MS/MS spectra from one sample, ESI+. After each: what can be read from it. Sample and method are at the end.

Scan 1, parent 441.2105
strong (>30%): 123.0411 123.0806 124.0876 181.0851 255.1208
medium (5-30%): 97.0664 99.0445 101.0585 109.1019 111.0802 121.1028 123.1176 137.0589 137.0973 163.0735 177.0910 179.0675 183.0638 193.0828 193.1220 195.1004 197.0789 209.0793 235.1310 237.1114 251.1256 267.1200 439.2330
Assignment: Fragments with one fitting formula: 123.1176 C9H15+, 121.1028 C9H13+, 109.1019 C8H13+, 97.0664 C6H9O+. No formula scored well. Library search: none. Elutes at 665 s.

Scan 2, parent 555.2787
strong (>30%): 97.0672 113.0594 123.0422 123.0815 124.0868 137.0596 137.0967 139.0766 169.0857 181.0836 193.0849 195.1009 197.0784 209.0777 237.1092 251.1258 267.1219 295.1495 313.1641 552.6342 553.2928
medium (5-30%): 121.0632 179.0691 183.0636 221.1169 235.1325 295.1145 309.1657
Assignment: No formula scored well. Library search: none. Elutes at 670 s.

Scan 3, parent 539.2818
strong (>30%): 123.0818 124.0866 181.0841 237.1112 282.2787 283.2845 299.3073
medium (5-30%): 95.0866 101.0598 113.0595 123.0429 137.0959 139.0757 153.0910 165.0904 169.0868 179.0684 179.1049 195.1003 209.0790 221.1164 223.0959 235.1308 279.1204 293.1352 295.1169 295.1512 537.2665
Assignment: Fragments with one fitting formula: 95.0866 C7H11+. No formula scored well. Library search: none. Elutes at 671 s.

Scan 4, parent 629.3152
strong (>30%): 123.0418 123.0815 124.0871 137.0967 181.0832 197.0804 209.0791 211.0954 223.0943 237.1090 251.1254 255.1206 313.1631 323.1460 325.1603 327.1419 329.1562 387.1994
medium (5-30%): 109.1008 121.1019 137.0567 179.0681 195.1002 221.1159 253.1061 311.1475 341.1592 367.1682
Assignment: Fragments with one fitting formula: 121.1019 C9H13+. Tentative formulas, best first: C29H50NaO13+ (100% of fragment height). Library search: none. Elutes at 674 s.

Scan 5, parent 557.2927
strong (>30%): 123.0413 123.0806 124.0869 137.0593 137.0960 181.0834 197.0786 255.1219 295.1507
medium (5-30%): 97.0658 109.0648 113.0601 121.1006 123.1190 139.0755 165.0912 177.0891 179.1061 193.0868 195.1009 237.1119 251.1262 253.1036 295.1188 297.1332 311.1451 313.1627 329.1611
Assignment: Tentative formulas, best first: C26H46NaO11+ (100% of fragment height). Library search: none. Elutes at 676 s.

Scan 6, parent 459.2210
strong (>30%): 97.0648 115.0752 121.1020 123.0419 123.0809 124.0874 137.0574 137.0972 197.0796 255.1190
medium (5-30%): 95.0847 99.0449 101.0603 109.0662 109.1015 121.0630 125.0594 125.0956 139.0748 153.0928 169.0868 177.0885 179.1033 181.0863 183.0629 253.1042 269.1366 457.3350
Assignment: Fragments with one fitting formula: 121.1020 C9H13+, 109.1015 C8H13+, 109.0662 C7H9O+. Tentative formulas, best first: C20H36NaO10+ (96% of fragment height). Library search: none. Elutes at 678 s.

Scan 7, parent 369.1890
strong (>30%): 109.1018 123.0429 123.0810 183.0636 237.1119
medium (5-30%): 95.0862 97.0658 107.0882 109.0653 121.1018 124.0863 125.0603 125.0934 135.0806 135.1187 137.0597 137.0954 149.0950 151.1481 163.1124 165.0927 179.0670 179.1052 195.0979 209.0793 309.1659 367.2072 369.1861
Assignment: Losses from the precursor: C2H4O2 to 309.1659. Best ion formula, uncertain: C17H30NaO7+. A better scan would help confirm this. Confidence 0.59. Elutes at 678 s.

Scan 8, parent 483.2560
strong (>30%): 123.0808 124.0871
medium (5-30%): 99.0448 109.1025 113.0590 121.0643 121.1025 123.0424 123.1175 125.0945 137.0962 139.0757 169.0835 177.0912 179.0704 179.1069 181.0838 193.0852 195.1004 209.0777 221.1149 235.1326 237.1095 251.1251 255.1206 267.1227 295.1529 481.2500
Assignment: Fragments with one fitting formula: 123.1175 C9H15+, 121.1025 C9H13+, 109.1025 C8H13+. Tentative formulas, best first: C23H40NaO9+ (95% of fragment height). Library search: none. Elutes at 678 s.

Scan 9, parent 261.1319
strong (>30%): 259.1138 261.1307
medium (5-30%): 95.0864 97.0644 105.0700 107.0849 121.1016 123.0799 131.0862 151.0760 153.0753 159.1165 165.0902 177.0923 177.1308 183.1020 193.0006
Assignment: Fragments with one fitting formula: 131.0862 C10H11+, 121.1016 C9H13+, 95.0864 C7H11+. No formula scored well. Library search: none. Elutes at 679 s.

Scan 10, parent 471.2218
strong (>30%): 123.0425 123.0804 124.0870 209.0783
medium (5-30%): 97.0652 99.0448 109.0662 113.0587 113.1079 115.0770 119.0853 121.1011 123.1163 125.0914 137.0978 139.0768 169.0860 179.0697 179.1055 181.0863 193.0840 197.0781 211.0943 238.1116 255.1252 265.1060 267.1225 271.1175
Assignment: Fragments with one fitting formula: 115.0770 C6H11O2+, 113.1079 C6H13N2+, 109.0662 C7H9O+. No formula scored well. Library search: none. Elutes at 681 s.

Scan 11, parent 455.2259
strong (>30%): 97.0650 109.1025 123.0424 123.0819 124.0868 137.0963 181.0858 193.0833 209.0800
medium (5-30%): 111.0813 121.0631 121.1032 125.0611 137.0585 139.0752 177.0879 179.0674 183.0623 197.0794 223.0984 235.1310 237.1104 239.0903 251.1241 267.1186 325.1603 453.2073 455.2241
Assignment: Best ion formula, uncertain: C21H36NaO9+. The call may need more than this one scan. Confidence 0.61. Elutes at 682 s.

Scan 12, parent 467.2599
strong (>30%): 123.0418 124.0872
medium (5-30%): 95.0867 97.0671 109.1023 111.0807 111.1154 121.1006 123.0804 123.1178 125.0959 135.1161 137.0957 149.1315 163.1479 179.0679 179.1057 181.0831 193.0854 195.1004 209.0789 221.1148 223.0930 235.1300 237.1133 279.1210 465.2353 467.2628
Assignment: Fragments with one fitting formula: 123.1178 C9H15+, 111.1154 C8H15+, 109.1023 C8H13+, 95.0867 C7H11+. Tentative formulas, best first: C23H40NaO8+ (96% of fragment height). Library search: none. Elutes at 685 s.

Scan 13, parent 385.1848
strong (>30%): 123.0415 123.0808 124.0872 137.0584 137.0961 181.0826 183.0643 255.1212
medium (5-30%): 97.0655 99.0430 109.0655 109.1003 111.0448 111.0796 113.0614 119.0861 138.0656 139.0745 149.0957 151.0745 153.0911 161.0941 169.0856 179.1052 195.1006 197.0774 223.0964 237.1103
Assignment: Fragments with one fitting formula: 119.0861 C9H11+, 113.0614 C6H9O2+. No formula scored well. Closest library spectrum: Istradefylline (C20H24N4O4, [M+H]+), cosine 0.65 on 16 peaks; too weak to name it. Elutes at 686 s.

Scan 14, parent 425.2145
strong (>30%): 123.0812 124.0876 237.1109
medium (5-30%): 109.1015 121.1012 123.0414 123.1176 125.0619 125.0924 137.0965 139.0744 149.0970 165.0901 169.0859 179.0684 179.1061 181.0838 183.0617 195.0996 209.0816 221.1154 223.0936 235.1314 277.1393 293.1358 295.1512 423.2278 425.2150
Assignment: Best ion formula, uncertain: C20H34NaO8+. The call may need more than this one scan. Confidence 0.67. Elutes at 688 s.

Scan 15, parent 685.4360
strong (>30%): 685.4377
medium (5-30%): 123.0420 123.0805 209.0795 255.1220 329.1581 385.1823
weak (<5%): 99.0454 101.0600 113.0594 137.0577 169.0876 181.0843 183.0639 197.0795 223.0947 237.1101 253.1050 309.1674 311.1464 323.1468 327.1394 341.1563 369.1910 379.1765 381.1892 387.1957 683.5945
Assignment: Fragments with one fitting formula: 99.0454 C5H7O2+. No formula scored well. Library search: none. Elutes at 693 s.

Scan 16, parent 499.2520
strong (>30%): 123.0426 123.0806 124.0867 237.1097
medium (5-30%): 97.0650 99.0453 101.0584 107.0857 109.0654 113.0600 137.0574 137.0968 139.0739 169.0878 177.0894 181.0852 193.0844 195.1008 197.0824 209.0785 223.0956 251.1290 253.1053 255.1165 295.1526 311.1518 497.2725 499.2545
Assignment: Best ion formula, uncertain: C23H40NaO10+. Confidence 0.56. Elutes at 693 s.

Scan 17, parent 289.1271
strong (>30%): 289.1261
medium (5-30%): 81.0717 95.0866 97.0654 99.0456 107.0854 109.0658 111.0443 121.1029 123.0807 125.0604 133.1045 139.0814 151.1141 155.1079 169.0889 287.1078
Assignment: Losses from the precursor: C6H12O6 to 109.0658. Fragments with one fitting formula: 155.1079 C9H15O2+, 99.0456 C5H7O2+, 95.0866 C7H11+. No formula scored well. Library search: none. Elutes at 697 s.

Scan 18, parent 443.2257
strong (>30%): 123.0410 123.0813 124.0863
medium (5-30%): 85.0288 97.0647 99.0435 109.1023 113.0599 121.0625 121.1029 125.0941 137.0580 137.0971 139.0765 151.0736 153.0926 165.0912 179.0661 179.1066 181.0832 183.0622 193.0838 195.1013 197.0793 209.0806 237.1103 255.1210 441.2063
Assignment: Fragments with one fitting formula: 109.1023 C8H13+, 85.0288 C4H5O2+. Tentative formulas, best first: C20H36NaO9+ (96% of fragment height). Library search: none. Elutes at 698 s.

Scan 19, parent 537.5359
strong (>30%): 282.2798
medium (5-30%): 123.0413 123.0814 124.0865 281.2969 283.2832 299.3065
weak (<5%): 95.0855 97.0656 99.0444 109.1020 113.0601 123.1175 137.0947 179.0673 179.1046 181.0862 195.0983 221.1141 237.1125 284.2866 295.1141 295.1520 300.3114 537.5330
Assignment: Tentatively N-[2-(hexadecanoylamino)ethyl]hexadecanamide, CCCCCCCCCCCCCCCC(=O)NCCNC(=O)CCCCCCCCCCCCCCC or a related isomer (C34H68N2O2, [M+H]+). Likely class: Fatty Acyls. Confidence 0.63. Elutes at 703 s.
Chance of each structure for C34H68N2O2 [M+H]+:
63% N-[2-(hexadecanoylamino)ethyl]hexadecanamide, CCCCCCCCCCCCCCCC(=O)NCCNC(=O)CCCCCCCCCCCCCCC
37% none of these

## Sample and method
Organism: Homo sapiens
MS platform: maXis
Run details: material: feces (swab extract); method: C18 RP-UHPLC, positive ESI, Bruker maXis Impact HD; extract: 90% ethanol, resuspended in 50% methanol
Dataset: feeding study
